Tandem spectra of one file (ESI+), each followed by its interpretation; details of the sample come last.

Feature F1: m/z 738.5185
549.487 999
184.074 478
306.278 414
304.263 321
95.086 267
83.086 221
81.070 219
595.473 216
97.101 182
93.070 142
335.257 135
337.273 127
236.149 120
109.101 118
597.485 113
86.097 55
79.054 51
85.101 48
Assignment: By mass alone: 109.101 C8H13+, 97.101 C7H13+, 95.086 C7H11+, 93.070 C7H9+, 86.097 C5H12N+, 83.086 C6H11+, 81.070 C6H9+, 79.054 C6H7+. Retention 334 s.

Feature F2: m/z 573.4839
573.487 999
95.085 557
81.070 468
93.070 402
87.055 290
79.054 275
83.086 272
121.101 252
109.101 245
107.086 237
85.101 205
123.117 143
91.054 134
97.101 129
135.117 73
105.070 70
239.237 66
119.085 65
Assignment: Candidate ion formulas, none certain: C32H65N2O6+, score 0.58. Assuming C32H65N2O6+: fragments: 239.237 C16H31O+, 135.117 C10H15+, 123.117 C9H15+, 121.101 C9H13+, 119.085 C9H11+, 109.101 C8H13+, 107.086 C8H11+, 105.070 C8H9+, 97.101 C7H13+, 95.085 C7H11+, 93.070 C7H9+, 91.054 C7H7+, 87.055 C3H7N2O+, 85.101 C6H13+, 83.086 C6H11+, 81.070 C6H9+, 79.054 C6H7+. Retention 334 s.

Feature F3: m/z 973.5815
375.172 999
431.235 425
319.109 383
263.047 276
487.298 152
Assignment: Ion formula probably C58H87O8P2+. (p = 0.83). Retention 334 s.
Fragment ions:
- 263.047 = C13H12O4P+
- 319.109 = C17H20O4P+
- 375.172 = C21H28O4P+
- 431.235 = C25H36O4P+
Candidates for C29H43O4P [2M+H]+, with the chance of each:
- CC(C)(C)c1cc2c(c(C(C)(C)C)c1)OP(=O)(O)Oc1c(cc(C(C)(C)C)cc1C(C)(C)C)C2 (30%)
- none of these (70%)

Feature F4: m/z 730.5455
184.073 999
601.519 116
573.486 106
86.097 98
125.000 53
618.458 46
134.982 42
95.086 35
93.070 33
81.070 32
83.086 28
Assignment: Candidate ion formulas, none certain: C38H77NNaO10+, score 0.22. By mass alone: 86.097 C5H12N+. Retention 335 s.

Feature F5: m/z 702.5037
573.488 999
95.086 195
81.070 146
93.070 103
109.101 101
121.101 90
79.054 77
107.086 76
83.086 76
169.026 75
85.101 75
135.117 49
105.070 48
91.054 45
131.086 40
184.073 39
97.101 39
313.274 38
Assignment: [M+NH4]+ of C38H69O8P; a weak lead is CCC=CCC=CCC=CCCCCCCCC(=O)OC(COC(=O)CCCCCCCCCCCCCCC)COP(=O)(O)OC or something close to it. Likely class: Glycerophospholipids. (p = 0.62). Retention 336 s.
Fragment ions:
- 79.054 = C6H7+
- 81.070 = C6H9+
- 83.086 = C6H11+
- 85.101 = C6H13+
- 91.054 = C7H7+
- 93.070 = C7H9+
- 95.086 = C7H11+
- 105.070 = C8H9+
- 107.086 = C8H11+
- 109.101 = C8H13+
- 121.101 = C9H13+
- 131.086 = C10H11+
- 135.117 = C10H15+
- 169.026 = C4H10O5P+
- 573.488 = C37H65O4+
Candidates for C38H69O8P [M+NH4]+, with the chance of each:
- CCC=CCC=CCC=CCCCCCCCC(=O)OC(COC(=O)CCCCCCCCCCCCCCC)COP(=O)(O)OC (62%)
- CCC=CCC=CCC=CCCCCCCCC(=O)OCC(COP(=O)(O)OC)OC(=O)CCCCCCCCCCCCCCC (in silico) (4%)
- none of these (34%)

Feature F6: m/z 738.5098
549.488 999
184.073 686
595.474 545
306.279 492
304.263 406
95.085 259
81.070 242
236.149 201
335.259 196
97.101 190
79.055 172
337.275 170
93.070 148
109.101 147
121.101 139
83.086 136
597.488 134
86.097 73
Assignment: Ion formula probably C41H73NO8P+. Likely class: Glycerophospholipids. (p = 0.81). Retention 337 s.
Fragment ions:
- 79.055 = C6H7+
- 81.070 = C6H9+
- 83.086 = C6H11+
- 86.097 = C5H12N+
- 93.070 = C7H9+
- 95.085 = C7H11+
- 97.101 = C7H13+
- 109.101 = C8H13+
- 121.101 = C9H13+
- 184.073 = C5H15NO4P+
- 236.149 = C10H22NO5+
- 304.263 = C20H34NO+
- 306.279 = C20H36NO+
- 335.259 = C21H35O3+
- 337.275 = C21H37O3+
- 549.488 = C35H65O4+
- 595.474 = C39H63O4+
- 597.488 = C39H65O4+

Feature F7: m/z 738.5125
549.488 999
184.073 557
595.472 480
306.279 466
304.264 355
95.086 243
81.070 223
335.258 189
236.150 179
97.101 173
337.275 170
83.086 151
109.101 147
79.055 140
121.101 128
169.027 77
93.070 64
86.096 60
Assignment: By mass alone: 121.101 C9H13+, 109.101 C8H13+, 97.101 C7H13+, 95.086 C7H11+, 93.070 C7H9+, 86.096 C5H12N+, 83.086 C6H11+, 81.070 C6H9+, 79.055 C6H7+. Retention 338 s.

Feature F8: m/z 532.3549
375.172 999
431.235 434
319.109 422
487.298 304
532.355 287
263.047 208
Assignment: Candidate ion formulas, none certain: C31H51NO4P+, score 0.27. Mass differences fit C2H7N to 487.298. Retention 338 s.

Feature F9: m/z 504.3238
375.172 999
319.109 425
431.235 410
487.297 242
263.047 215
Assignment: Tentatively CC(C)(C)c1cc2c(c(C(C)(C)C)c1)OP(=O)(O)Oc1c(cc(C(C)(C)C)cc1C(C)(C)C)C2 (C29H43O4P, [M+NH4]+). (p = 0.63). Retention 338 s.
Fragment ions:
- 263.047 = C13H12O4P+
- 319.109 = C17H20O4P+
- 375.172 = C21H28O4P+
- 431.235 = C25H36O4P+ (loss of C4H11N)
- 487.297 = C29H44O4P+ (loss of NH3)
Candidates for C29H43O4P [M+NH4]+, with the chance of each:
- CC(C)(C)c1cc2c(c(C(C)(C)C)c1)OP(=O)(O)Oc1c(cc(C(C)(C)C)cc1C(C)(C)C)C2 (63%)
- none of these (37%)

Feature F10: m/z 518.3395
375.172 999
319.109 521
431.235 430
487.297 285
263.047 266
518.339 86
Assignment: Candidate ion formulas, none certain: C30H49NO4P+, score 0.37. Mass differences fit CH5N to 487.297. Retention 338 s.

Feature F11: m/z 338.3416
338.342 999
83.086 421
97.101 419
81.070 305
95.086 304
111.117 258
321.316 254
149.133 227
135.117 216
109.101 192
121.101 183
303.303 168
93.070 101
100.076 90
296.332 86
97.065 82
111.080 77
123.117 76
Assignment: Likely formula C22H43NO ([M+H]+, ion C22H44NO+). (p = 0.95). Retention 338 s.
Fragment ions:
- 81.070 = C6H9+
- 83.086 = C6H11+
- 93.070 = C7H9+
- 95.086 = C7H11+
- 97.065 = C6H9O+
- 97.101 = C7H13+
- 100.076 = C5H10NO+
- 109.101 = C8H13+
- 111.080 = C7H11O+
- 111.117 = C8H15+
- 121.101 = C9H13+
- 123.117 = C9H15+
- 135.117 = C10H15+
- 149.133 = C11H17+
- 296.332 = C20H42N+ (loss of C2H2O)
- 321.316 = C22H41O+ (loss of NH3)
- 338.342 = C22H44NO+ (precursor)

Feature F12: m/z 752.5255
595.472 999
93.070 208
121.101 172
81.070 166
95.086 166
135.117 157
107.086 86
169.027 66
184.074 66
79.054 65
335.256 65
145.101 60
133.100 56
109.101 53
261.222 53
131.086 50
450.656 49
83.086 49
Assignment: [M+NH4]+ of C42H71O8P; a weak lead is CCC=CCC=CCC=CCC=CCCCCC(=O)OC(COC(=O)CCCCCCCC=CCC=CCCCCCC)COP(=O)(O)OCC or something close to it. (p = 0.52). Retention 339 s.
Fragment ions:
- 79.054 = C6H7+
- 81.070 = C6H9+
- 83.086 = C6H11+
- 93.070 = C7H9+
- 95.086 = C7H11+
- 107.086 = C8H11+
- 109.101 = C8H13+
- 121.101 = C9H13+
- 131.086 = C10H11+
- 133.100 = C10H13+
- 135.117 = C10H15+
- 145.101 = C11H13+
- 169.027 = C4H10O5P+
- 184.074 = C5H15NO4P+
- 261.222 = C18H29O+

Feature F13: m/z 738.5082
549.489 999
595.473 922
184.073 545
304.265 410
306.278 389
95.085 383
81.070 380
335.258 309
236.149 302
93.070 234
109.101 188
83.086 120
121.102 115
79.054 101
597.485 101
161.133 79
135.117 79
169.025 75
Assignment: Ion formula probably C41H73NO8P+. Likely class: Glycerophospholipids. (p = 0.81). Retention 340 s.
Fragment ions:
- 79.054 = C6H7+
- 81.070 = C6H9+
- 83.086 = C6H11+
- 93.070 = C7H9+
- 95.085 = C7H11+
- 109.101 = C8H13+
- 121.102 = C9H13+
- 135.117 = C10H15+
- 161.133 = C12H17+
- 169.025 = C4H10O5P+
- 184.073 = C5H15NO4P+
- 236.149 = C10H22NO5+
- 304.265 = C20H34NO+
- 335.258 = C21H35O3+
- 549.489 = C35H65O4+
- 595.473 = C39H63O4+

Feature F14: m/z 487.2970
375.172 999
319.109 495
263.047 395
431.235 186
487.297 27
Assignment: Tentatively CC(C)(C)c1cc2c(c(C(C)(C)C)c1)OP(=O)(O)Oc1c(cc(C(C)(C)C)cc1C(C)(C)C)C2 (C29H43O4P, [M+H]+). Likely class: Organic phosphoric acids and derivatives. (p = 0.54). Retention 340 s.
Fragment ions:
- 263.047 = C13H12O4P+
- 319.109 = C17H20O4P+
- 375.172 = C21H28O4P+
- 431.235 = C25H36O4P+ (loss of C4H8)
- 487.297 = C29H44O4P+ (precursor)
Candidates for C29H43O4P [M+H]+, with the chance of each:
- CC(C)(C)c1cc2c(c(C(C)(C)C)c1)OP(=O)(O)Oc1c(cc(C(C)(C)C)cc1C(C)(C)C)C2 (54%)
- CC(C)(C)c1ccc2c(C(C)(C)C)c1Cc1c(C(C)(C)C)ccc(c1C(C)(C)C)OP(=O)(O)O2 (4%)
- COP1(=O)Oc2c(cc(C(C)(C)C)cc2C(C)(C)C)-c2cc(C(C)(C)C)cc(C(C)(C)C)c2O1 (4%)
- CC(C)(C)c1cc2c(c(C(C)(C)C)c1)Cc1c(cc(C(C)(C)C)cc1C(C)(C)C)OP(=O)(O)O2 (4%)
- none of these (34%)

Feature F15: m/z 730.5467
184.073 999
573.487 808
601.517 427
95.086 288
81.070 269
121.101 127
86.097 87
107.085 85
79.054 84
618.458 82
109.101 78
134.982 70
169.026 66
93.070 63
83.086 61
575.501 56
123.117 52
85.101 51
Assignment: By mass alone: 123.117 C9H15+, 121.101 C9H13+, 109.101 C8H13+, 107.085 C8H11+, 95.086 C7H11+, 93.070 C7H9+, 86.097 C5H12N+, 85.101 C6H13+, 83.086 C6H11+, 81.070 C6H9+, 79.054 C6H7+. Retention 340 s.

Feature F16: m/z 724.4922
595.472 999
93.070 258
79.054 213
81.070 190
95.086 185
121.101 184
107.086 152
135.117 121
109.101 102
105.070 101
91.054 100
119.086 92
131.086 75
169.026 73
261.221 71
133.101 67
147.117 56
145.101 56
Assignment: Ion formula probably C40H71NO8P+. (p = 0.86). Retention 342 s.
Fragment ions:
- 79.054 = C6H7+
- 81.070 = C6H9+
- 91.054 = C7H7+
- 93.070 = C7H9+
- 95.086 = C7H11+
- 105.070 = C8H9+
- 107.086 = C8H11+
- 109.101 = C8H13+
- 119.086 = C9H11+
- 121.101 = C9H13+
- 131.086 = C10H11+
- 133.101 = C10H13+
- 135.117 = C10H15+
- 145.101 = C11H13+
- 147.117 = C11H15+
- 169.026 = C4H10O5P+
- 261.221 = C18H29O+

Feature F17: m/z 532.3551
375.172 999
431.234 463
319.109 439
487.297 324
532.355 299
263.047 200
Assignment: Candidate ion formulas, none certain: C31H51NO4P+, score 0.34. Mass differences fit C2H7N to 487.297. Retention 344 s.

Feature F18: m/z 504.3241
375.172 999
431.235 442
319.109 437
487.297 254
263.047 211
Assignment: Tentatively CC(C)(C)c1cc2c(c(C(C)(C)C)c1)OP(=O)(O)Oc1c(cc(C(C)(C)C)cc1C(C)(C)C)C2 (C29H43O4P, [M+NH4]+). (p = 0.63). Retention 344 s.
Fragment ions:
- 263.047 = C13H12O4P+
- 319.109 = C17H20O4P+
- 375.172 = C21H28O4P+
- 431.235 = C25H36O4P+ (loss of C4H11N)
- 487.297 = C29H44O4P+ (loss of NH3)
Candidates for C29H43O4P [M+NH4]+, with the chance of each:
- CC(C)(C)c1cc2c(c(C(C)(C)C)c1)OP(=O)(O)Oc1c(cc(C(C)(C)C)cc1C(C)(C)C)C2 (63%)
- none of these (37%)

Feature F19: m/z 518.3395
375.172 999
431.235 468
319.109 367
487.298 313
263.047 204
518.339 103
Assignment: Candidate ion formulas, none certain: C30H49NO4P+, score 0.37. Mass differences fit CH5N to 487.298. Retention 344 s.

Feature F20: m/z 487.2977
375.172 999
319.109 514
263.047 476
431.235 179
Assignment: Tentatively CC(C)(C)c1cc2c(c(C(C)(C)C)c1)OP(=O)(O)Oc1c(cc(C(C)(C)C)cc1C(C)(C)C)C2 (C29H43O4P, [M+H]+). Likely class: Organic phosphoric acids and derivatives. (p = 0.54). Retention 345 s.
Fragment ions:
- 263.047 = C13H12O4P+
- 319.109 = C17H20O4P+
- 375.172 = C21H28O4P+
- 431.235 = C25H36O4P+ (loss of C4H8)
Candidates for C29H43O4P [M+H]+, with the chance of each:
- CC(C)(C)c1cc2c(c(C(C)(C)C)c1)OP(=O)(O)Oc1c(cc(C(C)(C)C)cc1C(C)(C)C)C2 (54%)
- CC(C)(C)c1ccc2c(C(C)(C)C)c1Cc1c(C(C)(C)C)ccc(c1C(C)(C)C)OP(=O)(O)O2 (4%)
- COP1(=O)Oc2c(cc(C(C)(C)C)cc2C(C)(C)C)-c2cc(C(C)(C)C)cc(C(C)(C)C)c2O1 (4%)
- CC(C)(C)c1cc2c(c(C(C)(C)C)c1)Cc1c(cc(C(C)(C)C)cc1C(C)(C)C)OP(=O)(O)O2 (4%)
- none of these (34%)

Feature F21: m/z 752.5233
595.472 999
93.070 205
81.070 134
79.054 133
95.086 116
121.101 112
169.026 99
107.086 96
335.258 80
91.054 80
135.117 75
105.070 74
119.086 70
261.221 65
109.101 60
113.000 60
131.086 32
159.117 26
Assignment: [M+NH4]+ of C42H71O8P; a weak lead is CCC=CCC=CCC=CCC=CCCCCC(=O)OC(COC(=O)CCCCCCCC=CCC=CCCCCCC)COP(=O)(O)OCC or something close to it. (p = 0.52). Retention 346 s.
Fragment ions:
- 79.054 = C6H7+
- 81.070 = C6H9+
- 91.054 = C7H7+
- 93.070 = C7H9+
- 95.086 = C7H11+
- 105.070 = C8H9+
- 107.086 = C8H11+
- 109.101 = C8H13+
- 113.000 = CH6O4P+
- 119.086 = C9H11+
- 121.101 = C9H13+
- 135.117 = C10H15+
- 169.026 = C4H10O5P+
- 261.221 = C18H29O+
- 335.258 = C21H35O3+

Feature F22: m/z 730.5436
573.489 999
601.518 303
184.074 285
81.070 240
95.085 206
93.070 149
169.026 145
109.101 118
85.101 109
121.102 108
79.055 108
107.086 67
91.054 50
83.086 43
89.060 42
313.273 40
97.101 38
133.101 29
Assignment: Candidate ion formulas, none certain: C47H72NO5+, score 0.09. By mass alone: 121.102 C9H13+, 109.101 C8H13+, 107.086 C8H11+, 95.085 C7H11+, 93.070 C7H9+, 85.101 C6H13+, 81.070 C6H9+, 79.055 C6H7+. Retention 346 s.

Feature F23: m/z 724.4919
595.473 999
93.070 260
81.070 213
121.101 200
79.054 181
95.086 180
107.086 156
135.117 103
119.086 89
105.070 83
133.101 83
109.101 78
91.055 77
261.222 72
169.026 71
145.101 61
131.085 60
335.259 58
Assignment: Ion formula probably C40H71NO8P+. (p = 0.86). Retention 347 s.
Fragment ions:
- 79.054 = C6H7+
- 81.070 = C6H9+
- 91.055 = C7H7+
- 93.070 = C7H9+
- 95.086 = C7H11+
- 105.070 = C8H9+
- 107.086 = C8H11+
- 109.101 = C8H13+
- 119.086 = C9H11+
- 121.101 = C9H13+
- 131.085 = C10H11+
- 133.101 = C10H13+
- 135.117 = C10H15+
- 145.101 = C11H13+
- 169.026 = C4H10O5P+
- 261.222 = C18H29O+
- 335.259 = C21H35O3+

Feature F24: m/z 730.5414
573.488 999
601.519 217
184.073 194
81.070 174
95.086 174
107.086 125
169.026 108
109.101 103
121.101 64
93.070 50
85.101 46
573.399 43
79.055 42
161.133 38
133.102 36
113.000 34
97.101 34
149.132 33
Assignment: Likely formula C40H73O8P ([M+NH4]+, ion C40H77NO8P+). Likely class: Glycerophospholipids. (p = 0.93). Retention 347 s.
Fragment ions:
- 79.055 = C6H7+
- 81.070 = C6H9+
- 85.101 = C6H13+
- 93.070 = C7H9+
- 95.086 = C7H11+
- 107.086 = C8H11+
- 109.101 = C8H13+
- 121.101 = C9H13+
- 169.026 = C4H10O5P+
- 184.073 = C5H15NO4P+
- 573.488 = C37H65O4+
- 601.519 = C39H69O4+
Candidates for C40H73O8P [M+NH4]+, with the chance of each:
- CCC=CCC=CCC=CCCCCCCCCCC(=O)OC(COC(=O)CCCCCCCCCCCCCCC)COP(=O)(O)OC (10%)
- CCC=CCC=CCC=CCCCCCCCC(=O)OC(COC(=O)CCCCCCCCCCCCCCC)COP(=O)(O)OCCC (in silico) (5%)
- CCC=CCC=CCC=CCCCCCCCC(=O)OC(COC(=O)CCCCCCCCCCCCCCCCC)COP(=O)(O)OC (4%)
- none of these (81%)

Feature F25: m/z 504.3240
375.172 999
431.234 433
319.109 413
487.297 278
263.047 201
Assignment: Tentatively CC(C)(C)c1cc2c(c(C(C)(C)C)c1)OP(=O)(O)Oc1c(cc(C(C)(C)C)cc1C(C)(C)C)C2 (C29H43O4P, [M+NH4]+). (p = 0.63). Retention 349 s.
Fragment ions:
- 263.047 = C13H12O4P+
- 319.109 = C17H20O4P+
- 375.172 = C21H28O4P+
- 431.234 = C25H36O4P+ (loss of C4H11N)
- 487.297 = C29H44O4P+ (loss of NH3)
Candidates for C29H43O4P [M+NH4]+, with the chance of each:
- CC(C)(C)c1cc2c(c(C(C)(C)C)c1)OP(=O)(O)Oc1c(cc(C(C)(C)C)cc1C(C)(C)C)C2 (63%)
- none of these (37%)

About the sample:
Source: Cucumis melo
MS platform: Q Exactive
Sample metadata: treatment: Pseudomonas 1606; material: leaf 6
Data set: bacterized plants
